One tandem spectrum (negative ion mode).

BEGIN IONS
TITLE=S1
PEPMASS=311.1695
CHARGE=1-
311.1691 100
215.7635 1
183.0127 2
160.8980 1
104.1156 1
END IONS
Likely formula C17H28O3S ([M-H]-, ion C17H27O3S-).

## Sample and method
Organism or sample type: Homo sapiens
Mass spectrometer: Thermo Q Exactive Orbitrap
Method: negative polarity, reversed-phase C18
Material: LNCaP AI cells
Strain: LNCaP AI
Extract: butanol-methanol (1:1)
Sample: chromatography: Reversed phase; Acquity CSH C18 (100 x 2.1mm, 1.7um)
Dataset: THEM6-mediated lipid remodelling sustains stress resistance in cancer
